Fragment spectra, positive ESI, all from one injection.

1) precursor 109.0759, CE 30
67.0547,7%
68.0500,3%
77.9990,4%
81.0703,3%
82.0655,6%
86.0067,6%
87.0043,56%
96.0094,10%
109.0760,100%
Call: Likely formula C6H8N2 ([M+H]+, ion C6H9N2+). RT = 517 s

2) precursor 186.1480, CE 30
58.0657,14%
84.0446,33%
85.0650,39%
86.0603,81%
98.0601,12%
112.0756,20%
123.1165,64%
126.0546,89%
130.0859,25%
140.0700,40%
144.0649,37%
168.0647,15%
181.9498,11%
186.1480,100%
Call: The ion is C10H20NO2+. RT = 529 s.
Fragment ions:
58.0657 C3H8N+
84.0446 C4H6NO+
85.0650 C5H9O+
86.0603 C4H8NO+
98.0601 C5H8NO+ (C5H12O lost)
112.0756 C6H10NO+ (C4H10O lost)
123.1165 C9H15+ (CH5NO2 lost)
130.0859 C6H12NO2+ (C4H8 lost)
186.1480 C10H20NO2+ precursor

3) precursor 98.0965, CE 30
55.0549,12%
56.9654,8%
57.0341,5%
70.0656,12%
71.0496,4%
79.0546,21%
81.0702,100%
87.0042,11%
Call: Neutral losses: NH3 to 81.0702. By mass alone: 81.0702 C6H9+, 70.0656 C4H8N+. The spectrum may be mixed. RT = 540 s

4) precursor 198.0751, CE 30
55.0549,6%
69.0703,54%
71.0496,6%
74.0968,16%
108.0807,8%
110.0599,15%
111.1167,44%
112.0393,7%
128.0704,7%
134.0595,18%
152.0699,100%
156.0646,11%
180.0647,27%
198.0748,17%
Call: Likely formula C9H11NO4 ([M+H]+, ion C9H12NO4+). RT = 567 s.
Fragment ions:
55.0549 C4H7+
69.0703 C5H9+
71.0496 C4H7O+
108.0807 C7H10N+ (C2H2O4 lost)
110.0599 C6H8NO+ (C3H4O3 lost)
112.0393 C5H6NO2+ (C4H6O2 lost)
128.0704 C6H10NO2+ (C3H2O2 lost)
134.0595 C8H8NO+ (CH2O2 + H2O lost)
152.0699 C8H10NO2+ (CH2O2 lost)
156.0646 C7H10NO3+ (C2H2O lost)
180.0647 C9H10NO3+ (H2O lost)
198.0748 C9H12NO4+ precursor

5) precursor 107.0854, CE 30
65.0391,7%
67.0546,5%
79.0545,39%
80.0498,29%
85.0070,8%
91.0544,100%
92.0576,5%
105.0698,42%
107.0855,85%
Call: Best ion formula, uncertain: C8H11+. RT = 569 s.
Fragment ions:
65.0391 C5H5+ (C3H6 lost)
67.0546 C5H7+ (C3H4 lost)
79.0545 C6H7+ (C2H4 lost)
91.0544 C7H7+ (CH4 lost)
107.0855 C8H11+ precursor

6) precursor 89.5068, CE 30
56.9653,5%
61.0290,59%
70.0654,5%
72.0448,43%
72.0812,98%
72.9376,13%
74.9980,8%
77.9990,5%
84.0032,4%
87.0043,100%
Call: Unassigned. The spectrum may be mixed. RT = 580 s

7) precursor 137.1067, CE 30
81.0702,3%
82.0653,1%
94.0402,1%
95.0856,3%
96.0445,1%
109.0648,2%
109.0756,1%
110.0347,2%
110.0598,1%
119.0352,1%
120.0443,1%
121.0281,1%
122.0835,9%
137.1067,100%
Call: Likely formula C8H12N2 ([M+H]+, ion C8H13N2+). The spectrum may be mixed. RT = 583 s.
Fragment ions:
81.0702 C6H9+ (C2H4N2 lost)
82.0653 C5H8N+ (C3H5N lost)
95.0856 C7H11+ (CH2N2 lost)
109.0756 C6H9N2+ (C2H4 lost)
122.0835 C7H10N2+•
137.1067 C8H13N2+ precursor
Possible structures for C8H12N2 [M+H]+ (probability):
N,n-dimethyl-1,4-phenylenediamine, CN(C)c1ccc(N)cc1: 0.34
3-Ethyl-2,5-dimethylpyrazine, CCc1nc(C)cnc1C: 0.05
2,5-dimethyl-p-phenylenediamine, Cc1cc(N)c(C)cc1N: 0.04
2,6-Diethylpyrazine, CCc1cncc(CC)n1: 0.04
other: 0.53

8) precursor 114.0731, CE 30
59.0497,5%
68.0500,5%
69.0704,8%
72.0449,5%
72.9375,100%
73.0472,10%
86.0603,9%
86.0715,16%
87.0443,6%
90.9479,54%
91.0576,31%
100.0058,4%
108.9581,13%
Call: Unknown. The spectrum may be mixed. RT = 590 s

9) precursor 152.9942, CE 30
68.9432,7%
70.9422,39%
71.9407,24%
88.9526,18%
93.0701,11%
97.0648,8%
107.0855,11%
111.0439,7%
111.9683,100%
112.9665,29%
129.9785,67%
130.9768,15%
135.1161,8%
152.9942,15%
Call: No annotation. RT = 599 s

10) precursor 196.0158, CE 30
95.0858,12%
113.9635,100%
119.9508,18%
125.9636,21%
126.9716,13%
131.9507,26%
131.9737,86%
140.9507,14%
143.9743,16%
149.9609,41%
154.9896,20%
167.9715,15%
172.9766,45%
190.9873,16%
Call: Reads as inorganic or metal-containing ion. RT = 599 s

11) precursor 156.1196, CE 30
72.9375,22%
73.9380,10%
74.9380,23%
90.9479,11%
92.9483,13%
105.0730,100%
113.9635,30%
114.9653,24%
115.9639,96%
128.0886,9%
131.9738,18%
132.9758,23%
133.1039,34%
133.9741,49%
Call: Not annotated. The spectrum may be mixed. RT = 603 s

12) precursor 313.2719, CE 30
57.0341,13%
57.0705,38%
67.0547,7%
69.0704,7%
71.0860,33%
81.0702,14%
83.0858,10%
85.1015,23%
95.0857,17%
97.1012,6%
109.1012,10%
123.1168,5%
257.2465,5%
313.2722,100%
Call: Likely the lipid MG 16:0 (C19H38O4, [M+H-H2O]+). RT = 617 s.
Fragment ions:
57.0341 C3H5O+
57.0705 C4H9+
67.0547 C5H7+
69.0704 C5H9+
71.0860 C5H11+
81.0702 C6H9+
83.0858 C6H11+
85.1015 C6H13+
95.0857 C7H11+
97.1012 C7H13+
109.1012 C8H13+
123.1168 C9H15+
257.2465 C16H33O2+ (C3H4O lost)
313.2722 C19H37O3+ precursor

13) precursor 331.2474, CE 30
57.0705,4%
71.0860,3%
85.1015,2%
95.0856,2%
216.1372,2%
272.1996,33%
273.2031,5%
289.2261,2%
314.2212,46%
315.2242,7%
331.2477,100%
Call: Formula candidates: C19H31N4O+, score 0.88. The first would be C19H30N4O as [M+H]+. Assuming C19H31N4O+: main product ions: 314.2212 C19H28N3O+, 289.2261 C18H29N2O+, 216.1372 C14H18NO+, 95.0856 C7H11+, 85.1015 C6H13+, 71.0860 C5H11+, 57.0705 C4H9+. Neutral losses: NH3 to 314.2212. RT = 620 s

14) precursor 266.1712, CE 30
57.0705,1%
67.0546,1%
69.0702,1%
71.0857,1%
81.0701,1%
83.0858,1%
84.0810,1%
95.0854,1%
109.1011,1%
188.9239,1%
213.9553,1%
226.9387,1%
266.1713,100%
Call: Likely formula C13H25NO3 ([M+Na]+, ion C13H25NNaO3+). Another ion of the same compound would help confirm this. RT = 621 s.
Fragment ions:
57.0705 C4H9+
67.0546 C5H7+
69.0702 C5H9+
71.0857 C5H11+
81.0701 C6H9+
83.0858 C6H11+
84.0810 C5H10N+
95.0854 C7H11+
109.1011 C8H13+
266.1713 C13H25NNaO3+ precursor

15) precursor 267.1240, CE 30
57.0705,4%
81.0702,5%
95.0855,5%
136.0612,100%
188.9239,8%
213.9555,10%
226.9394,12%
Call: By mass alone: 95.0855 C7H11+. The spectrum may be mixed. RT = 622 s

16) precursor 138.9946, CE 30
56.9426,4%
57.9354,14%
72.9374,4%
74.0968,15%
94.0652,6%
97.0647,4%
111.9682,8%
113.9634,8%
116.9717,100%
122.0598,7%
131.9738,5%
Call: Reads as inorganic or metal-containing ion. RT = 622 s

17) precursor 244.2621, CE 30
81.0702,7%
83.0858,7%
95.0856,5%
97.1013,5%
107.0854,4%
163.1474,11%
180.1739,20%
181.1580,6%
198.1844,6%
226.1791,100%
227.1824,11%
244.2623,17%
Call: The ion is C15H34NO+. A better scan would help confirm this. Much of the strong signal is not assigned to this ion. The spectrum may be mixed. RT = 624 s

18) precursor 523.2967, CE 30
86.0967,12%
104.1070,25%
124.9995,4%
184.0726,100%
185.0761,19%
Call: By mass alone: 104.1070 C5H14NO+, 86.0967 C5H12N+. The spectrum may be mixed. RT = 639 s

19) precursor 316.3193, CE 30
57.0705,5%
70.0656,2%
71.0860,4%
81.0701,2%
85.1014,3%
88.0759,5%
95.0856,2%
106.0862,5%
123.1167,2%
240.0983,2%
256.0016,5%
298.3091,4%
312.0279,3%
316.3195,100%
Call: The ion is C19H42NO2+. RT = 654 s.
Fragment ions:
57.0705 C4H9+
71.0860 C5H11+
81.0701 C6H9+
85.1014 C6H13+
95.0856 C7H11+
123.1167 C9H15+
298.3091 C19H40NO+ (H2O lost)
316.3195 C19H42NO2+ precursor

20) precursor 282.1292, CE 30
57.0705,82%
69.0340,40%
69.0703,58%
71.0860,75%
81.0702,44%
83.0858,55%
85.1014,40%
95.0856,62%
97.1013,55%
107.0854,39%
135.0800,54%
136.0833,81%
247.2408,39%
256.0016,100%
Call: By mass alone: 107.0854 C8H11+, 95.0856 C7H11+, 85.1014 C6H13+, 83.0858 C6H11+, 81.0702 C6H9+, 71.0860 C5H11+, 69.0703 C5H9+, 69.0340 C4H5O+. RT = 698 s

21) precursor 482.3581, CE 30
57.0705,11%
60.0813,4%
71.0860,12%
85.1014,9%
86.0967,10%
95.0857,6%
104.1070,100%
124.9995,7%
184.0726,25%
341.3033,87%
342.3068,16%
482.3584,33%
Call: Tentatively the lipid LPC O-16:0 (C24H52NO6P, [M+H]+). The spectrum may be mixed. RT = 702 s.
Fragment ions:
57.0705 C4H9+
60.0813 C3H10N+
71.0860 C5H11+
85.1014 C6H13+
86.0967 C5H12N+
95.0857 C7H11+
104.1070 C5H14NO+
124.9995 C2H6O4P+
184.0726 C5H15NO4P+
341.3033 C21H41O3+
482.3584 C24H53NO6P+ precursor

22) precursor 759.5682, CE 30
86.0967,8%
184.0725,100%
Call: Tentatively the lipid PC 34:2 (C42H80NO8P, [M+H]+). What was isolated is the M+1 isotope of that ion. RT = 704 s

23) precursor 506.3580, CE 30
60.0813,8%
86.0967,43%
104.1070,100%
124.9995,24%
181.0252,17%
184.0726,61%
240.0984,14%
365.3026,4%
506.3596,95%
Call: Tentatively the lipid LPC O-18:2 (C26H52NO6P, [M+H]+). RT = 704 s.
Fragment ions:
60.0813 C3H10N+
86.0967 C5H12N+
104.1070 C5H14NO+
124.9995 C2H6O4P+
181.0252 C5H10O5P+
184.0726 C5H15NO4P+
240.0984 C8H19NO5P+
506.3596 C26H53NO6P+ precursor

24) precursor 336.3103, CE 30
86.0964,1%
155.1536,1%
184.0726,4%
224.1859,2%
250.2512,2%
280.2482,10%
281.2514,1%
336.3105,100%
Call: Neutral losses: C4H8 to 280.2482. By mass alone: 155.1536 C9H19N2+, 86.0964 C5H12N+. RT = 705 s

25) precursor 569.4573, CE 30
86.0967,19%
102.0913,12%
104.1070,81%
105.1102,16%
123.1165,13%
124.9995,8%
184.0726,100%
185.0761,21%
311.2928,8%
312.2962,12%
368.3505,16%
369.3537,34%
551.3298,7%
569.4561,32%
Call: By mass alone: 123.1165 C9H15+, 104.1070 C5H14NO+, 102.0913 C5H12NO+, 86.0967 C5H12N+. The spectrum may be mixed. RT = 720 s

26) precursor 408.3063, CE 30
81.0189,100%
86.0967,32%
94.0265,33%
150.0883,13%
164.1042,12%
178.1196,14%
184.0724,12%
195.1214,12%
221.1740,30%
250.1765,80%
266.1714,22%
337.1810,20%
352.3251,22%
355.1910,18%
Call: Best ion formula, uncertain: C22H43NNaO4+. RT = 721 s.
Fragment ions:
81.0189 CH5O4+
86.0967 C5H12N+
94.0265 C3H5NNaO+
150.0883 C7H13NNaO+
164.1042 C8H15NNaO+
178.1196 C9H17NNaO+
221.1740 C11H25O4+
250.1765 C13H25NNaO2+
266.1714 C13H25NNaO3+

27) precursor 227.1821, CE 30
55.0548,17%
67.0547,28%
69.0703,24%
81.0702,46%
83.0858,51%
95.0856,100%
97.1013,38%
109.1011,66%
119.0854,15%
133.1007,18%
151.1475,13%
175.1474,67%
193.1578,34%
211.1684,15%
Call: The ion is C13H24NO2+. What was isolated is the M+1 isotope of that ion. RT = 739 s

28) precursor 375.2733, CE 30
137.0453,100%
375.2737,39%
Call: Formula candidates: C21H35N4O2+, score 0.66. The first would be C21H34N4O2 as [M+H]+. By mass alone: 137.0453 C5H5N4O+. RT = 752 s

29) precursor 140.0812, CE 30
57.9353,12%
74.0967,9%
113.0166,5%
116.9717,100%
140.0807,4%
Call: Best ion formula, uncertain: C6H10N3O+. The call may need more than this one scan. RT = 787 s

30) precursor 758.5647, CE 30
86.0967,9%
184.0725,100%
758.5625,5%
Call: Tentatively the lipid PC 34:2 (C42H80NO8P, [M+H]+). RT = 791 s.
Fragment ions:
86.0967 C5H12N+
184.0725 C5H15NO4P+
758.5625 C42H81NO8P+ precursor

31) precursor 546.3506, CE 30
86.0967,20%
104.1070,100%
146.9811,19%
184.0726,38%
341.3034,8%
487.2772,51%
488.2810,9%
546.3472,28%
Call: Likely formula C26H54NO7P ([M+Na]+, ion C26H54NNaO7P+). RT = 794 s.
Fragment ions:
86.0967 C5H12N+
104.1070 C5H14NO+
146.9811 C2H5NaO4P+
341.3034 C21H41O3+
487.2772 C23H45NaO7P+ (C3H9N lost)
546.3472 C26H54NNaO7P+ precursor

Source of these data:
Source: Homo sapiens
Strain: RKO
Time: 72 h pyruvate deprivation
Treatment: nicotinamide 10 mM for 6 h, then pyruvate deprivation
Method: positive mode, HSS T3 reversed phase
Material: colorectal cancer cells
Sample: genotype: wild-type
Data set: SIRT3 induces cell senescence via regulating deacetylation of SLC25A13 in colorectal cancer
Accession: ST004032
